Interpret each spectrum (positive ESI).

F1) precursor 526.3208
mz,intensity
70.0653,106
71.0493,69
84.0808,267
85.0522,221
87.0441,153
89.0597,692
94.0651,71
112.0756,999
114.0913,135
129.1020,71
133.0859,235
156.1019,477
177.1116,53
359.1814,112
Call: Candidate ion formulas, none certain: C24H48NO11+ (87% of fragment height). Under C24H48NO11+: peaks explained: 177.1116 C8H17O4+, 156.1019 C8H14NO2+, 89.0597 C4H9O2+, 87.0441 C4H7O2+, 71.0493 C4H7O+. Elutes at 190 s.

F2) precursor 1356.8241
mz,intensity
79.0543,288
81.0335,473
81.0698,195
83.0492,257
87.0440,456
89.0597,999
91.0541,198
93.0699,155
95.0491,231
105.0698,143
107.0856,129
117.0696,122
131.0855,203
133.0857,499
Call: Fragments with one fitting formula: 131.0855 C10H11+, 117.0696 C9H9+, 107.0856 C8H11+, 105.0698 C8H9+, 95.0491 C6H7O+, 93.0699 C7H9+, 91.0541 C7H7+, 89.0597 C4H9O2+, 87.0440 C4H7O2+, 83.0492 C5H7O+, 81.0698 C6H9+, 81.0335 C5H5O+, 79.0543 C6H7+. Commonly read as 91.0541 (benzyl or tropylium), 89.0597 (polyethylene glycol unit), though other structures fit. Elutes at 234 s.

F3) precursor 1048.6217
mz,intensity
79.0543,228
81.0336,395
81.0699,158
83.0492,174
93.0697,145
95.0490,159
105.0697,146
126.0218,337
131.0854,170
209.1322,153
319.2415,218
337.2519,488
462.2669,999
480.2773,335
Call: Fragments with one fitting formula: 131.0854 C10H11+, 105.0697 C8H9+, 95.0490 C6H7O+, 93.0697 C7H9+, 83.0492 C5H7O+, 81.0699 C6H9+, 81.0336 C5H5O+, 79.0543 C6H7+. Elutes at 236 s.

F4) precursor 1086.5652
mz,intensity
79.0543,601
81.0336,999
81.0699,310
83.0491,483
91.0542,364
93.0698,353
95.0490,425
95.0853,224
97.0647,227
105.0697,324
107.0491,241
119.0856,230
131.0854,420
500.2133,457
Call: Fragments with one fitting formula: 131.0854 C10H11+, 119.0856 C9H11+, 107.0491 C7H7O+, 105.0697 C8H9+, 97.0647 C6H9O+, 95.0853 C7H11+, 95.0490 C6H7O+, 93.0698 C7H9+, 91.0542 C7H7+, 83.0491 C5H7O+, 81.0699 C6H9+, 81.0336 C5H5O+, 79.0543 C6H7+. Commonly read as 91.0542 (benzyl or tropylium), though other structures fit. Elutes at 237 s.

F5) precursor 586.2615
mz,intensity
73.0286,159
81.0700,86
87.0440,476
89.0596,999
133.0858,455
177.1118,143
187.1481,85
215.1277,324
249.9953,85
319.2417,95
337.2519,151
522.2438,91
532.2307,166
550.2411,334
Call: Mass differences fit 2 H2O to 550.2411, 3 H2O to 532.2307. Fragments with one fitting formula: 89.0596 C4H9O2+, 87.0440 C4H7O2+, 81.0700 C6H9+, 73.0286 C3H5O2+. Commonly read as 89.0596 (polyethylene glycol unit), though other structures fit. Candidate ion formulas, none certain: C24H45NO13P+ (100% of fragment height); C29H41NNaO10+ (100% of fragment height). Elutes at 240 s.

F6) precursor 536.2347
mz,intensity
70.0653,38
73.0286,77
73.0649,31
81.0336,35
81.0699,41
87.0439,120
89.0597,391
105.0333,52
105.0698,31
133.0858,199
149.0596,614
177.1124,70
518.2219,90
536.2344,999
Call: Candidate ion formulas, none certain: C23H38NO13+ (100% of fragment height). Under C23H38NO13+: assigned ions: 518.2219 C23H36NO12+, 177.1124 C8H17O4+, 149.0596 C9H9O2+, 105.0698 C8H9+, 105.0333 C7H5O+, 89.0597 C4H9O2+, 87.0439 C4H7O2+, 81.0699 C6H9+, 81.0336 C5H5O+, 73.0649 C4H9O+, 73.0286 C3H5O2+, 70.0653 C4H8N+. Elutes at 245 s.

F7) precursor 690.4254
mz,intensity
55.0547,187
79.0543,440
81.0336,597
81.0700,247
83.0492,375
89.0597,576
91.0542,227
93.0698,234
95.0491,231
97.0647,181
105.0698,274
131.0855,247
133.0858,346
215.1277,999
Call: Fragments with one fitting formula: 131.0855 C10H11+, 105.0698 C8H9+, 97.0647 C6H9O+, 95.0491 C6H7O+, 93.0698 C7H9+, 91.0542 C7H7+, 89.0597 C4H9O2+, 83.0492 C5H7O+, 81.0700 C6H9+, 81.0336 C5H5O+, 79.0543 C6H7+, 55.0547 C4H7+. Commonly read as 91.0542 (benzyl or tropylium), 89.0597 (polyethylene glycol unit), though other structures fit. Candidate ion formulas, none certain: C31H64NO15+ (100% of fragment height). Elutes at 250 s.

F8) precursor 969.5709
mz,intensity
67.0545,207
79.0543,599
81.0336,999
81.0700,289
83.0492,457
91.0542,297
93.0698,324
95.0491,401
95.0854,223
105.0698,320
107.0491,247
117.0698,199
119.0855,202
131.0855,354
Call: Fragments with one fitting formula: 131.0855 C10H11+, 119.0855 C9H11+, 117.0698 C9H9+, 107.0491 C7H7O+, 105.0698 C8H9+, 95.0854 C7H11+, 95.0491 C6H7O+, 93.0698 C7H9+, 91.0542 C7H7+, 83.0492 C5H7O+, 81.0700 C6H9+, 81.0336 C5H5O+, 79.0543 C6H7+, 67.0545 C5H7+. Commonly read as 91.0542 (benzyl or tropylium), though other structures fit. Elutes at 270 s.

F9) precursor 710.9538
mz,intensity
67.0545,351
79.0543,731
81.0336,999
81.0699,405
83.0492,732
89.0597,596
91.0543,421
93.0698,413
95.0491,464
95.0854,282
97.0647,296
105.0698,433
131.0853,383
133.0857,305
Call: Fragments with one fitting formula: 131.0853 C10H11+, 105.0698 C8H9+, 97.0647 C6H9O+, 95.0854 C7H11+, 95.0491 C6H7O+, 93.0698 C7H9+, 91.0543 C7H7+, 89.0597 C4H9O2+, 83.0492 C5H7O+, 81.0699 C6H9+, 81.0336 C5H5O+, 79.0543 C6H7+, 67.0545 C5H7+. Commonly read as 91.0543 (benzyl or tropylium), 89.0597 (polyethylene glycol unit), though other structures fit. Elutes at 270 s.

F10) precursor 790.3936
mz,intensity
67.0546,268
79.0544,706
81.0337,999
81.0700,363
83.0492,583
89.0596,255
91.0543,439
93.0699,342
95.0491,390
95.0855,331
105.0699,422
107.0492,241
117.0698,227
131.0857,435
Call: Fragments with one fitting formula: 131.0857 C10H11+, 117.0698 C9H9+, 107.0492 C7H7O+, 105.0699 C8H9+, 95.0855 C7H11+, 95.0491 C6H7O+, 93.0699 C7H9+, 91.0543 C7H7+, 89.0596 C4H9O2+, 83.0492 C5H7O+, 81.0700 C6H9+, 81.0337 C5H5O+, 79.0544 C6H7+, 67.0546 C5H7+. Commonly read as 91.0543 (benzyl or tropylium), 89.0596 (polyethylene glycol unit), though other structures fit. Elutes at 294 s.

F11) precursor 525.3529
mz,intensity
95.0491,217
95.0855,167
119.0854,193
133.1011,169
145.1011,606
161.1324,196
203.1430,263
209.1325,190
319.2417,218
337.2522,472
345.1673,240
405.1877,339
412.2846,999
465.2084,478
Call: Ion formula probably C28H49N2O7+. Another ion of the same compound would help confirm this. Elutes at 299 s.
Peaks:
- 95.0491 = C6H7O+
- 95.0855 = C7H11+
- 119.0854 = C9H11+
- 145.1011 = C11H13+
- 161.1324 = C12H17+
- 203.1430 = C14H19O+
- 209.1325 = C16H17+
- 412.2846 = C26H38NO3+

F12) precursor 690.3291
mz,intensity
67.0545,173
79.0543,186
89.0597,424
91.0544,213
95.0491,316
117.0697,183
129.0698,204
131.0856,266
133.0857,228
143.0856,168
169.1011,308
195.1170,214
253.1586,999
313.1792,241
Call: C32H52NO15+; most likely C32H48O15 as [M+NH4]+. No structure assigned. Elutes at 309 s.
Peaks:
- 67.0545 = C5H7+
- 79.0543 = C6H7+
- 89.0597 = C4H9O2+
- 91.0544 = C7H7+
- 95.0491 = C6H7O+
- 117.0697 = C9H9+
- 129.0698 = C10H9+
- 131.0856 = C10H11+
- 143.0856 = C11H11+
- 169.1011 = C13H13+
- 195.1170 = C15H15+
- 253.1586 = C18H21O+
- 313.1792 = C20H25O3+

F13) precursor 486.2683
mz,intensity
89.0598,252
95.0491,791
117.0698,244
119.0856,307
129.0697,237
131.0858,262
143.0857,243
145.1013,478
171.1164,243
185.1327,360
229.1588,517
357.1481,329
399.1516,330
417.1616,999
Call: C24H40NO9+; most likely C24H36O9 as [M+NH4]+. No structure assigned. Elutes at 324 s.
Peaks:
- 89.0598 = C4H9O2+
- 95.0491 = C6H7O+
- 117.0698 = C9H9+
- 119.0856 = C9H11+
- 129.0697 = C10H9+
- 131.0858 = C10H11+
- 143.0857 = C11H11+
- 145.1013 = C11H13+
- 171.1164 = C13H15+
- 185.1327 = C14H17+
- 229.1588 = C16H21O+

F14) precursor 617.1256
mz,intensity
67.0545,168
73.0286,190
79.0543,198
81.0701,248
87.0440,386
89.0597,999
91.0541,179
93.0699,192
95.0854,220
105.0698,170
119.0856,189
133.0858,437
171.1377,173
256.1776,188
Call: [M+Na]+ of C30H26O13; best candidate, uncertain: O=C(O)c1ccc(C(=O)OCCOC(=O)c2ccc(C(=O)OCCOC(=O)c3ccc(C(=O)OCCO)cc3)cc2)cc1. Another ion of the same compound would help confirm this. Elutes at 326 s.
Peaks:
- 67.0545 = C5H7+
- 73.0286 = C3H5O2+
- 79.0543 = C6H7+
- 81.0701 = C6H9+
- 87.0440 = C4H7O2+
- 89.0597 = C4H9O2+
- 91.0541 = C7H7+
- 93.0699 = C7H9+
- 95.0854 = C7H11+
- 105.0698 = C8H9+
- 119.0856 = C9H11+

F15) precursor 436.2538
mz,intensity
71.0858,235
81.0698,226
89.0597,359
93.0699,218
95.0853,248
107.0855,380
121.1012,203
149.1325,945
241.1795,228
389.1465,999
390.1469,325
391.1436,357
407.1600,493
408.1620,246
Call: C20H38NO9+; most likely C20H34O9 as [M+NH4]+. No structure assigned. Elutes at 331 s.
Peaks:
- 71.0858 = C5H11+
- 81.0698 = C6H9+
- 89.0597 = C4H9O2+
- 93.0699 = C7H9+
- 95.0853 = C7H11+
- 107.0855 = C8H11+
- 121.1012 = C9H13+
- 149.1325 = C11H17+
- 241.1795 = C14H25O3+

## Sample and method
Source: Homo sapiens
MS platform: Q Exactive
Study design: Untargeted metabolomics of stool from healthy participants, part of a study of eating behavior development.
Material: stool
Clinical group: healthy
Method: C18 RP-UHPLC, Q Exactive, positive mode
Extract: ethanol-water (9:1)
Data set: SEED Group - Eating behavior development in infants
